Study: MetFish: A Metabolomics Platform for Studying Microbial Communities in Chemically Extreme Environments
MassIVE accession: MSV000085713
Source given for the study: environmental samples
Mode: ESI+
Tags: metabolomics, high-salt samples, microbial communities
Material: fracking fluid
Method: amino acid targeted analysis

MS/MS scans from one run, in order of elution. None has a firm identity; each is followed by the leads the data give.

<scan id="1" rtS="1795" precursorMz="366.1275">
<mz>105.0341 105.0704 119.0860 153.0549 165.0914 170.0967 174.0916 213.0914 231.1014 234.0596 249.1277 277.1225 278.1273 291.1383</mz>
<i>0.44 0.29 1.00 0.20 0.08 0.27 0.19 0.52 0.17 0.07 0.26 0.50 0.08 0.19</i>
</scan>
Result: Ranked ion formulas (unconfirmed): C20H20N3O2S+ (score 0.78, explains 89%). If right, neutral C20H19N3O2S, [M+H]+. If C20H20N3O2S+: assigned ions: 234.0596 C12H12NO2S+, 213.0914 C14H13O2+, 165.0914 C10H13O2+, 119.0860 C9H11+, 105.0704 C8H9+, 105.0341 C7H5O+.

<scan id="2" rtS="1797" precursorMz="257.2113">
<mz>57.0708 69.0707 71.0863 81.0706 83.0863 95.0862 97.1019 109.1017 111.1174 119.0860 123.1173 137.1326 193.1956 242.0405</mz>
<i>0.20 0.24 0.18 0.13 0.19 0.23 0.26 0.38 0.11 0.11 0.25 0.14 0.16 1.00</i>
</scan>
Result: Likely formula C15H28O3 ([M+H]+, ion C15H29O3+). Confidence 0.89.
Peaks: 193.1956 C14H25+ (CH2O2 + H2O lost); 137.1326 C10H17+; 123.1173 C9H15+; 119.0860 C9H11+; 111.1174 C8H15+; 109.1017 C8H13+; 97.1019 C7H13+; 95.0862 C7H11+; 83.0863 C6H11+; 81.0706 C6H9+; 71.0863 C5H11+; 69.0707 C5H9+; 57.0708 C4H9+

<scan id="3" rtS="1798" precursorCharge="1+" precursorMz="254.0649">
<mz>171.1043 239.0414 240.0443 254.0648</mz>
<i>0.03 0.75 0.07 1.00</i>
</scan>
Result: [M+H]+ of C12H12FNO2S; best candidate, uncertain: 5-(dimethylamino)naphthalene-1-sulfonyl fluoride, CN(C)c1cccc2c(S(=O)(=O)F)cccc12. Confidence 0.69.
Structure candidates for C12H12FNO2S [M+H]+, most likely first: 69% 5-(dimethylamino)naphthalene-1-sulfonyl fluoride, CN(C)c1cccc2c(S(=O)(=O)F)cccc12; 31% other
Peaks: 254.0648 C12H13FNO2S+ (precursor); 239.0414 C11H10FNO2S+•

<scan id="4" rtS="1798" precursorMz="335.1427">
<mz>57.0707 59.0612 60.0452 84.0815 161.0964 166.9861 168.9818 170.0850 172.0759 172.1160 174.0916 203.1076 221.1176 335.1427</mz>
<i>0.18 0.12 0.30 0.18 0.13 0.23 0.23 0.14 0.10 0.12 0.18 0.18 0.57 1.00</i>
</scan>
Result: Tentative composition C17H23N2O3S+. This ion alone may not settle the call. Confidence 0.74.
Peaks: 335.1427 C17H23N2O3S+ (precursor); 221.1176 C13H17O3+; 203.1076 C13H15O2+; 172.1160 C9H18NS+; 172.0759 C11H10NO+; 170.0850 C11H10N2+•; 161.0964 C11H13O+; 84.0815 C5H10N+; 60.0452 C2H6NO+; 59.0612 C2H7N2+; 57.0707 C4H9+

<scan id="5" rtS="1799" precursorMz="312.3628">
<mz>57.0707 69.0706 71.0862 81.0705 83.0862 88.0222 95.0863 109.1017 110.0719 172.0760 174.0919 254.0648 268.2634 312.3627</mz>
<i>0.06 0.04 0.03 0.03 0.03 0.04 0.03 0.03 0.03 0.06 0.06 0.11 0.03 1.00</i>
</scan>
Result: Tentative composition C21H46N+. This spectrum alone may not be enough to confirm it.

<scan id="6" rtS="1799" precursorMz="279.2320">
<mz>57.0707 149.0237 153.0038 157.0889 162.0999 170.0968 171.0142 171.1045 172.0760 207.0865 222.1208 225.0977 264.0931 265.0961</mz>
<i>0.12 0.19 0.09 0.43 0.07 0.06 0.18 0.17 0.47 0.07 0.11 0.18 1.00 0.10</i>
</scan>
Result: Composition C18H31O2+; not identified further. This ion alone may not settle the call.

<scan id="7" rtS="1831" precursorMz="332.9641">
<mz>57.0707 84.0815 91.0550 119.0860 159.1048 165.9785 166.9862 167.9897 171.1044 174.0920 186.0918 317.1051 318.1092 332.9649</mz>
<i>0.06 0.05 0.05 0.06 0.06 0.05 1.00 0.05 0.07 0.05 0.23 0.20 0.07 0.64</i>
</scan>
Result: The ion at 166.9862 would be the monomer if this is a proton-bound dimer. Fragments with one fitting formula: 119.0860 C9H11+, 57.0707 C4H9+. Ranked ion formulas (unconfirmed): C10H6FN2O6S2+ (score 0.27, explains 33%).

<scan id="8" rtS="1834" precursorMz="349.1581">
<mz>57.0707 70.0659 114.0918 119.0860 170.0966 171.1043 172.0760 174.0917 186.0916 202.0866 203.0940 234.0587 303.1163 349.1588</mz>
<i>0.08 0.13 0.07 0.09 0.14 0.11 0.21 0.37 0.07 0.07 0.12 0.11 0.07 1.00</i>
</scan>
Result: Likely formula C18H24N2O3S ([M+H]+, ion C18H25N2O3S+). Confidence 0.74.
Peaks: 349.1588 C18H25N2O3S+ (precursor); 234.0587 C12H12NO2S+; 202.0866 C12H12NO2+; 186.0916 C12H12NO+; 172.0760 C11H10NO+; 119.0860 C9H11+; 114.0918 C6H12NO+; 70.0659 C4H8N+; 57.0707 C4H9+

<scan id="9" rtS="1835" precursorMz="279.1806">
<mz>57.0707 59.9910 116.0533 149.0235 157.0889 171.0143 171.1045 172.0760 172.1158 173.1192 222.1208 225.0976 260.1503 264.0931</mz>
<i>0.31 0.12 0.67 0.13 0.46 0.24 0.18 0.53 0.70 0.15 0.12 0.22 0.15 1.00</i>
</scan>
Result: Fragments with one fitting formula: 57.0707 C4H9+.

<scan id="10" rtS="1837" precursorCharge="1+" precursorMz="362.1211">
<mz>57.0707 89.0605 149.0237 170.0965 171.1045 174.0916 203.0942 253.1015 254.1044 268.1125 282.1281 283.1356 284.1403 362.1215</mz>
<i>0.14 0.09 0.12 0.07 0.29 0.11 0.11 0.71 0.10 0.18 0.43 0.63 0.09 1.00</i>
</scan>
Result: Fragments with one fitting formula: 89.0605 C4H9O2+, 57.0707 C4H9+. Ranked ion formulas (unconfirmed): C14H24N3O4S2+ (score 0.21, explains 92%).

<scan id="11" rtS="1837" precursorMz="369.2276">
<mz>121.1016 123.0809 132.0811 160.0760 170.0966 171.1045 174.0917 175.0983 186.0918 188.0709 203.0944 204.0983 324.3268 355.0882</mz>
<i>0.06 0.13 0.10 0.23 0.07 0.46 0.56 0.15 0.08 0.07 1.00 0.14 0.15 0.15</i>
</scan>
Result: Fragments with one fitting formula: 132.0811 C9H10N+, 123.0809 C8H11O+, 121.1016 C9H13+.

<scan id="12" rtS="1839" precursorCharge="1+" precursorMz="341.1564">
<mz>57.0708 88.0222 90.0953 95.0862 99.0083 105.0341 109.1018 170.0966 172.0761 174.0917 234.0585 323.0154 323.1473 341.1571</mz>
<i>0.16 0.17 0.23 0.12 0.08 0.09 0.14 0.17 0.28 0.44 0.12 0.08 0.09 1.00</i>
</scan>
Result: Tentative composition C15H26NaO7+. This spectrum alone may not be enough to confirm it.

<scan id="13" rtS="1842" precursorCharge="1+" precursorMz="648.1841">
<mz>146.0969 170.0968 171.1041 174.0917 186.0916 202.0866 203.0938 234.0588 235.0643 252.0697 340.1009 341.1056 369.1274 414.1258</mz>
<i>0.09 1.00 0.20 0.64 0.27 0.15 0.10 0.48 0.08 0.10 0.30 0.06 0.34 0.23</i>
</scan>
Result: Tentatively N,o-didansyl-tyrosine, CN(C)c1cccc2c(S(=O)(=O)NC(Cc3ccc(OS(=O)(=O)c4cccc5c(N(C)C)cccc45)cc3)C(=O)O)cccc12 or a related isomer (C33H33N3O7S2, [M+H]+). Likely class: Carboxylic acids and derivatives. Confidence 0.52.
Structure candidates for C33H33N3O7S2 [M+H]+, most likely first: 41% N,o-didansyl-tyrosine, CN(C)c1cccc2c(S(=O)(=O)NC(Cc3ccc(OS(=O)(=O)c4cccc5c(N(C)C)cccc45)cc3)C(=O)O)cccc12; 13% CN(C)c1cccc2c(S(=O)(=O)N(C(Cc3ccc(O)cc3)C(=O)O)S(=O)(=O)c3cccc4c(N(C)C)cccc34)cccc12; 46% other
Peaks: 369.1274 C20H21N2O3S+; 252.0697 C12H14NO3S+; 234.0588 C12H12NO2S+; 203.0938 C10H19S2+; 202.0866 C12H12NO2+; 186.0916 C12H12NO+; 146.0969 C10H12N+

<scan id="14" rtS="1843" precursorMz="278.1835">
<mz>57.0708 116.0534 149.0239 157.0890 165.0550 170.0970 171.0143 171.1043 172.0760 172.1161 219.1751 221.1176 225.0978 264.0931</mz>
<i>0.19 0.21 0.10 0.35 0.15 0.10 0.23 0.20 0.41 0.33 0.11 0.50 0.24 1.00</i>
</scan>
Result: Composition C17H25O3+; not identified further. What was isolated is the M+1 isotope of that ion.

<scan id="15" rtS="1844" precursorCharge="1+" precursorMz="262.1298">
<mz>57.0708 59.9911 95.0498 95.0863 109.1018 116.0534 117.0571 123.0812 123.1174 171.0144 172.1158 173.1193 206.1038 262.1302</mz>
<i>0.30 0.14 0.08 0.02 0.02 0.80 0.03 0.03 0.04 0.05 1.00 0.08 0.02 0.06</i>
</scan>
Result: Likely formula C12H23NOS2 ([M+H]+, ion C12H24NOS2+). Confidence 0.84.
Structure candidates for C12H23NOS2 [M+H]+, most likely first: 15% CCCCN(CCCC)C(=S)SCC(C)=O (in silico); 3% CCCCN(CCCC)C(=S)SCC1CO1 (in silico); 82% other
Peaks: 262.1302 C12H24NOS2+ (precursor); 172.1158 C9H18NS+ (C3H6OS lost); 116.0534 C5H10NS+; 95.0498 C6H7O+; 59.9911 CH2NS+; 57.0708 C4H9+
